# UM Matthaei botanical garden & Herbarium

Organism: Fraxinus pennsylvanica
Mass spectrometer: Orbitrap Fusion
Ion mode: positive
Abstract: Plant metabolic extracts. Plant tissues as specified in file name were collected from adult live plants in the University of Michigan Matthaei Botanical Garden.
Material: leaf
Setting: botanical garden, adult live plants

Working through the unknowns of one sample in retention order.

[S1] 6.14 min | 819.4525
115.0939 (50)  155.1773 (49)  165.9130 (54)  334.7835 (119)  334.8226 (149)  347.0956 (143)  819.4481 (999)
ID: Composition C42H68NaO14+; not identified further. Another ion of the same compound would help confirm this.

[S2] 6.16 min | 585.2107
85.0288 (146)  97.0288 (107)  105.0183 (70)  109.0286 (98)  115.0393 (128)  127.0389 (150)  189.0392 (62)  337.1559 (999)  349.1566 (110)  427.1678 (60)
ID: Fragments with one fitting formula: 127.0389 C6H7O3+, 115.0393 C5H7O3+, 109.0286 C6H5O2+, 105.0183 C3H5O4+, 97.0288 C5H5O2+, 85.0288 C4H5O2+. No confident formula. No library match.

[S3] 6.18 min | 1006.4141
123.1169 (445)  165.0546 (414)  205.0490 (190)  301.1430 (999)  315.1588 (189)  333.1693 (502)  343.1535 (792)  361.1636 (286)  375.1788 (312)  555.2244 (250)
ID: Fragments with one fitting formula: 123.1169 C9H15+. No confident formula. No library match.

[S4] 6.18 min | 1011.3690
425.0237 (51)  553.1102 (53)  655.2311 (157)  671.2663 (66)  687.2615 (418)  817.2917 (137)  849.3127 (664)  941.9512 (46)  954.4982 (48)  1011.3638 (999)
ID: Precursor loses C6H10O5 to 849.3127, C12H20O10 to 687.2615. No confident formula. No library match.

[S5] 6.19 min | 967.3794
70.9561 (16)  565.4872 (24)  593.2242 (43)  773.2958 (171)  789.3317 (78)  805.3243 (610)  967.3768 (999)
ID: C44H64NaO22+; most likely C44H64O22 as [M+Na]+. No structure assigned. This scan alone may not settle the call. Confidence 0.81.
Peak assignments: 773.2958 C37H50NaO16+; 805.3243 C38H54NaO17+; 967.3768 C44H64NaO22+ precursor

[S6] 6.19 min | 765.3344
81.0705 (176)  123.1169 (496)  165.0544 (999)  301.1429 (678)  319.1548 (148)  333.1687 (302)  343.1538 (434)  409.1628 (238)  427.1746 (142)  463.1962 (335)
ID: Best ion formula, uncertain: C38H53O16+. Confidence 0.57.
Peak assignments: 81.0705 C6H9+; 123.1169 C9H15+; 165.0544 C9H9O3+; 301.1429 C18H21O4+; 319.1548 C18H23O5+; 333.1687 C19H25O5+; 343.1538 C20H23O5+; 409.1628 C24H25O6+; 427.1746 C24H27O7+; 463.1962 C24H31O9+
Ranked candidates for C38H52O16 [M+H]+: CCC(C)c1c(O)cc2cc3c(c(O)c2c1O)C(=O)C(OC1CC(OC2CC(O)C(OC(C)=O)C(C)O2)C(O)C(C)O1)C(C(OC)C(=O)C(O)C(C)O)C3, p=13%; not listed, p=87%

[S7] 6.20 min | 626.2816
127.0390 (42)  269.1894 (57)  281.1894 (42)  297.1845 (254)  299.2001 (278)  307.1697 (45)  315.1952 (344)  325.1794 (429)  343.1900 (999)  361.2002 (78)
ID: C30H44NO13+; most likely C30H40O13 as [M+NH4]+. No structure assigned. Confidence 0.85.
Peak assignments: 127.0390 C6H7O3+; 269.1894 C19H25O+; 281.1894 C20H25O+; 297.1845 C20H25O2+; 299.2001 C20H27O2+; 307.1697 C21H23O2+; 315.1952 C20H27O3+; 325.1794 C21H25O3+; 343.1900 C21H27O4+; 361.2002 C21H29O5+

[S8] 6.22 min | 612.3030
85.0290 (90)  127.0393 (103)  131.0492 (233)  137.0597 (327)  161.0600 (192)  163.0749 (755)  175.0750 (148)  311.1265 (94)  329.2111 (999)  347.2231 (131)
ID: C30H46NO12+; most likely C30H42O12 as [M+NH4]+. No structure assigned. This scan alone may not settle the call. Confidence 0.88.
Peak assignments: 85.0290 C4H5O2+; 127.0393 C6H7O3+; 131.0492 C9H7O+; 137.0597 C8H9O2+; 161.0600 C10H9O2+; 163.0749 C10H11O2+; 175.0750 C11H11O2+; 311.1265 C19H19O4+; 329.2111 C21H29O3+; 347.2231 C21H31O4+

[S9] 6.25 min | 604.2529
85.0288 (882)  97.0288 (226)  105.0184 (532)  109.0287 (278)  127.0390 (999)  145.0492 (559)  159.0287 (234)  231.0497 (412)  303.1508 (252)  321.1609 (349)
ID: Fragments with one fitting formula: 127.0390 C6H7O3+, 109.0287 C6H5O2+, 105.0184 C3H5O4+, 97.0288 C5H5O2+, 85.0288 C4H5O2+. Formula candidates: C27H43NO12P+, score 0.19. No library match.

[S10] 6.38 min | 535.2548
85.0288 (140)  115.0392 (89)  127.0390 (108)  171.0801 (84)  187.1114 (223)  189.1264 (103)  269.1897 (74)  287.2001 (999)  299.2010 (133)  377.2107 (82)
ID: Best ion formula, uncertain: C28H39O10+. Confidence 0.82.
Peak assignments: 85.0288 C4H5O2+; 115.0392 C5H7O3+; 127.0390 C6H7O3+; 171.0801 C12H11O+; 187.1114 C13H15O+; 189.1264 C13H17O+; 269.1897 C19H25O+; 287.2001 C19H27O2+; 299.2010 C20H27O2+; 377.2107 C25H29O3+

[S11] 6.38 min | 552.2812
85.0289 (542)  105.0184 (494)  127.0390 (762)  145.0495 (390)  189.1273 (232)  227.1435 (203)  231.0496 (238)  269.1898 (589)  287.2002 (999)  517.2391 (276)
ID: Best ion formula, uncertain: C28H42NO10+. Confidence 0.61.
Peak assignments: 85.0289 C4H5O2+; 105.0184 C3H5O4+; 127.0390 C6H7O3+; 145.0495 C6H9O4+; 189.1273 C13H17O+; 227.1435 C16H19O+; 231.0496 C9H11O7+; 269.1898 C19H25O+; 287.2002 C19H27O2+

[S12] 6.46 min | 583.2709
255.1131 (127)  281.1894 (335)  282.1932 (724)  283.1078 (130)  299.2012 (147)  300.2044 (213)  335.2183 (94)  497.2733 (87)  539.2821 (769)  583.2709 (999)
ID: Best ion formula, uncertain: C27H44NaO12+. This scan alone may not settle the call. Confidence 0.75.
Peak assignments: 281.1894 C20H25O+; 299.2012 C20H27O2+; 300.2044 C18H29NaO2+•; 335.2183 C18H32NaO4+; 539.2821 C26H44NaO10+ (CO2 lost); 583.2709 C27H44NaO12+ precursor

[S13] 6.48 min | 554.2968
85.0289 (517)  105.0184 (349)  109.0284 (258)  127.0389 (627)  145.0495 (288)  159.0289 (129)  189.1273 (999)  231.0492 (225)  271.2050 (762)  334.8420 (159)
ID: Best ion formula, uncertain: C28H44NO10+. Confidence 0.69.
Peak assignments: 85.0289 C4H5O2+; 105.0184 C3H5O4+; 109.0284 C6H5O2+; 127.0389 C6H7O3+; 145.0495 C6H9O4+; 159.0289 C6H7O5+; 189.1273 C13H17O+; 231.0492 C9H11O7+; 271.2050 C19H27O+

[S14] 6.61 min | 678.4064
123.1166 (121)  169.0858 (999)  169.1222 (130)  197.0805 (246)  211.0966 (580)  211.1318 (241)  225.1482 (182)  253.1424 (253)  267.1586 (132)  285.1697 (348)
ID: Formula candidates: C33H60NO13+, score 0.59. If right, neutral C33H56O13, [M+NH4]+. Under C33H60NO13+: main product ions: 285.1697 C15H25O5+, 267.1586 C15H23O4+, 253.1424 C14H21O4+, 225.1482 C13H21O3+, 211.1318 C12H19O3+, 211.0966 C11H15O4+, 197.0805 C10H13O4+, 169.1222 C10H17O2+, 169.0858 C9H13O3+, 123.1166 C9H15+. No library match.

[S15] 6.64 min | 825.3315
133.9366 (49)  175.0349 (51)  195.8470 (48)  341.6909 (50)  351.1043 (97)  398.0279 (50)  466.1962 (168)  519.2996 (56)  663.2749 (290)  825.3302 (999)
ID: Best ion formula, uncertain: C38H58NaO16S+. Another ion of the same compound would help confirm this. Confidence 0.65.
Peak assignments: 466.1962 C25H31NaO7+•; 825.3302 C38H58NaO16S+ precursor

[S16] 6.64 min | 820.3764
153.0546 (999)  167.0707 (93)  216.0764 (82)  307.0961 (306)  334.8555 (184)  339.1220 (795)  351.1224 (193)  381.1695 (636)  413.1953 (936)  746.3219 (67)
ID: Best ion formula, uncertain: C41H58NO16+. Confidence 0.56.
Peak assignments: 153.0546 C8H9O3+; 167.0707 C9H11O3+; 307.0961 C19H15O4+; 339.1220 C20H19O5+; 351.1224 C21H19O5+; 381.1695 C23H25O5+; 413.1953 C24H29O6+

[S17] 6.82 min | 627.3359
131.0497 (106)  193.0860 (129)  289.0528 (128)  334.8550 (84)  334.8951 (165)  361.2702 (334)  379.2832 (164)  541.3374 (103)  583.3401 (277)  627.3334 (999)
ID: C30H52NaO12+; most likely C30H52O12 as [M+Na]+. No structure assigned. Confidence 0.86.
Peak assignments: 131.0497 C9H7O+; 193.0860 C11H13O3+; 289.0528 C9H14NaO9+; 361.2702 C21H38NaO3+; 541.3374 C29H49O9+ (CH3NaO3 lost); 627.3334 C30H52NaO12+ precursor

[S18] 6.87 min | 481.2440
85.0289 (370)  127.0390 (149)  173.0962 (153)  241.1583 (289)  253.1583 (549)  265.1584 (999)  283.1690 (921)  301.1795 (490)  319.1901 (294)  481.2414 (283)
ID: Composition C25H37O9+; not identified further. Confidence 0.95.
Peak assignments: 85.0289 C4H5O2+; 127.0390 C6H7O3+; 173.0962 C12H13O+; 241.1583 C17H21O+; 253.1583 C18H21O+; 283.1690 C19H23O2+; 301.1795 C19H25O3+; 319.1901 C19H27O4+; 481.2414 C25H37O9+ precursor

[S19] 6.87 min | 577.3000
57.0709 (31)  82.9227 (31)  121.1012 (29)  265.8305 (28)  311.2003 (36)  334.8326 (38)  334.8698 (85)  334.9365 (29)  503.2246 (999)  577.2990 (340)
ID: Best ion formula, uncertain: C29H46NaO10+. Another ion of the same compound would help confirm this. Confidence 0.55.
Peak assignments: 503.2246 C25H36NaO9+ (C4H10O lost); 577.2990 C29H46NaO10+ precursor

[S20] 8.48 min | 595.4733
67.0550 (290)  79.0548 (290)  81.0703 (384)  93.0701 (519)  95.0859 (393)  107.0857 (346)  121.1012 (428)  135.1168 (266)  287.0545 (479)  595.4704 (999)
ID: Best ion formula, uncertain: C39H63O4+.
Peak assignments: 67.0550 C5H7+; 79.0548 C6H7+; 81.0703 C6H9+; 93.0701 C7H9+; 95.0859 C7H11+; 107.0857 C8H11+; 121.1012 C9H13+; 135.1168 C10H15+; 595.4704 C39H63O4+ precursor
